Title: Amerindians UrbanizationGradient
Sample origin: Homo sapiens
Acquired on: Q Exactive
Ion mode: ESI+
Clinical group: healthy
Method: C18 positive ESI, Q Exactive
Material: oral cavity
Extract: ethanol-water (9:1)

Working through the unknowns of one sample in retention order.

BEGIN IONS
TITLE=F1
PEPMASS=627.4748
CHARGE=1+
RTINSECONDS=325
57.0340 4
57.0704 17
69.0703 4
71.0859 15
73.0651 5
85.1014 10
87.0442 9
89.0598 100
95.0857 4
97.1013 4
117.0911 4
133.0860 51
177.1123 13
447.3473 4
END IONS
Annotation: Low-mass fragments fit 133.0860 C6H13O3+, 89.0598 C4H9O2+, 87.0442 C4H7O2+, 85.1014 C6H13+, 71.0859 C5H11+, 57.0704 C4H9+.

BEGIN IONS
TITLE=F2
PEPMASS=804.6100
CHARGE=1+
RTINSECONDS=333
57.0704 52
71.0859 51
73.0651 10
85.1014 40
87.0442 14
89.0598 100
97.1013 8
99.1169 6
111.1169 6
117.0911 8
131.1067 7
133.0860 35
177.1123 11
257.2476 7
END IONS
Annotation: Low-mass fragments fit 133.0860 C6H13O3+, 131.1067 C7H15O2+, 117.0911 C6H13O2+, 111.1169 C8H15+, 99.1169 C7H15+, 97.1013 C7H13+, 89.0598 C4H9O2+, 87.0442 C4H7O2+, 85.1014 C6H13+, 73.0651 C4H9O+, 71.0859 C5H11+, 57.0704 C4H9+.

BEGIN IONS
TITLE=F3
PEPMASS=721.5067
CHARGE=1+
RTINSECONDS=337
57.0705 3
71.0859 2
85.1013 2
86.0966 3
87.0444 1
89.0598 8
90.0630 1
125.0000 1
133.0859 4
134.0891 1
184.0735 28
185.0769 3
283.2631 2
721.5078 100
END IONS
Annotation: Low-mass fragments fit 133.0859 C6H13O3+, 89.0598 C4H9O2+, 86.0966 C5H12N+, 85.1013 C6H13+, 71.0859 C5H11+, 57.0705 C4H9+.

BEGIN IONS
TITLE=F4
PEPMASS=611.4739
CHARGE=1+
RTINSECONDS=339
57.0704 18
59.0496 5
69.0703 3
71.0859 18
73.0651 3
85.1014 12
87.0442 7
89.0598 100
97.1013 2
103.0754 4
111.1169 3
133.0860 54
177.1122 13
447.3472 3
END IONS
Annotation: Tentatively CCCCCCCCCCCCCCOCCOCCOCCOCCOCCOCCOCCOCCOCCO or a related isomer (C32H66O10, [M+H]+). Class: Organooxygen compounds. Confidence 0.55.
Peak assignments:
177.1122: C8H17O4+
133.0860: C6H13O3+
89.0598: C4H9O2+
87.0442: C4H7O2+
85.1014: C6H13+
71.0859: C5H11+
59.0496: C3H7O+
57.0704: C4H9+
Ranked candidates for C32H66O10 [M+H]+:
0.55 CCCCCCCCCCCCCCOCCOCCOCCOCCOCCOCCOCCOCCOCCO
0.45 none of these

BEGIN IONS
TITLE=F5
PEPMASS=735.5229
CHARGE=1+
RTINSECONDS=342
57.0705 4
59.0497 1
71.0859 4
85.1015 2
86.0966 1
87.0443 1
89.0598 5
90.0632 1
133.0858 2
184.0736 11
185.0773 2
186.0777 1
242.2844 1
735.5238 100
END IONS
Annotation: Low-mass fragments fit 89.0598 C4H9O2+, 87.0443 C4H7O2+, 86.0966 C5H12N+, 85.1015 C6H13+, 71.0859 C5H11+, 59.0497 C3H7O+, 57.0705 C4H9+.

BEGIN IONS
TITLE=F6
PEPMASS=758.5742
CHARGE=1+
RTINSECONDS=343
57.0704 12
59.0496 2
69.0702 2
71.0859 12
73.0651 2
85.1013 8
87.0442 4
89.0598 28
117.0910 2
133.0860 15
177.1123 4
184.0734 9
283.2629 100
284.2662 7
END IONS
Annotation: Low-mass fragments fit 133.0860 C6H13O3+, 89.0598 C4H9O2+, 85.1013 C6H13+, 71.0859 C5H11+, 57.0704 C4H9+.

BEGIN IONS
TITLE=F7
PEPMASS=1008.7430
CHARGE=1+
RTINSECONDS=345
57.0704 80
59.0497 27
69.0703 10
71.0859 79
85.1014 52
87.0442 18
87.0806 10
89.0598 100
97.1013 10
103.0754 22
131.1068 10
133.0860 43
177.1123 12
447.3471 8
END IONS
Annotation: Best ion formula, uncertain: C50H106NO18+. This scan alone may not settle the call. Confidence 0.61.
Peak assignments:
447.3471: C28H47O4+
177.1123: C8H17O4+
133.0860: C6H13O3+
131.1068: C7H15O2+
103.0754: C5H11O2+
97.1013: C7H13+
89.0598: C4H9O2+
87.0806: C5H11O+
87.0442: C4H7O2+
85.1014: C6H13+
71.0859: C5H11+
69.0703: C5H9+
59.0497: C3H7O+
57.0704: C4H9+
Ranked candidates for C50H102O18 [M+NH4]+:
0.30 CCCCCCCCCCCCCCCCOCCOCCOCCOCCOCCOCCOCCOCCOCCOCCOCCOCCOCCOCCOCCOCCOCCO
0.70 none of these

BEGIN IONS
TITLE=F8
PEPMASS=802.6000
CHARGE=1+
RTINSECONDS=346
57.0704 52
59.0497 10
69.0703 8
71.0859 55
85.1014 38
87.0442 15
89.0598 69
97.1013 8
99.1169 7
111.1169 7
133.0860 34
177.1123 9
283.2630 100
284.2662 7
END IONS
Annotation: Low-mass fragments fit 133.0860 C6H13O3+, 111.1169 C8H15+, 99.1169 C7H15+, 97.1013 C7H13+, 89.0598 C4H9O2+, 87.0442 C4H7O2+, 85.1014 C6H13+, 71.0859 C5H11+, 69.0703 C5H9+, 59.0497 C3H7O+, 57.0704 C4H9+.
